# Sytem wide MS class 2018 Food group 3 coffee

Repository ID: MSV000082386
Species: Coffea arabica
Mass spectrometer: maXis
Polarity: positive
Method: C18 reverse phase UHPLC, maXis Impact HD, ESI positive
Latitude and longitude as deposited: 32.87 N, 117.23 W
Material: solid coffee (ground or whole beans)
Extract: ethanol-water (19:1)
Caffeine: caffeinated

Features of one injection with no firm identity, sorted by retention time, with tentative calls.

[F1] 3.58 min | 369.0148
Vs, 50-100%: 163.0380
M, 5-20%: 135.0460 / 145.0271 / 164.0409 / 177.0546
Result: Ranked ion formulas (unconfirmed): C12H14KN2O7S+, score 0.14.

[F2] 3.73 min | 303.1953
Vs, 50-100%: 211.1478 / 131.0849 [C10H11+] / 119.0845 [C9H11+]
S, 20-50%: 285.1841 [C19H25O2+] / 105.0687 [C8H9+] / 157.1006 [C12H13+] / 183.1165 [C14H15+] / 155.0847 [C12H11+] / 145.1002 [C11H13+] / 169.1001 [C13H13+]
Result: Composition C19H27O3+; not identified further.

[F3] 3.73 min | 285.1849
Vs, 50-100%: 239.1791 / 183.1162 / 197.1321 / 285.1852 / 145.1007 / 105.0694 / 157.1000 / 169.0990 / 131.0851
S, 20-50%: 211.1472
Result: Fragments with one fitting formula: 157.1000 C12H13+, 145.1007 C11H13+, 131.0851 C10H11+, 105.0694 C8H9+.

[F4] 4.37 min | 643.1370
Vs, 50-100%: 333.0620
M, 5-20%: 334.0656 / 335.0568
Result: Ion formula probably C24H28N8NaO8S2+.

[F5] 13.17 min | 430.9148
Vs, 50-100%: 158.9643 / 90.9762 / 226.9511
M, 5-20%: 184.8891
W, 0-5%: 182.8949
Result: Probably not a sample metabolite as such: salt cluster ion, C6H6O12Na7+.
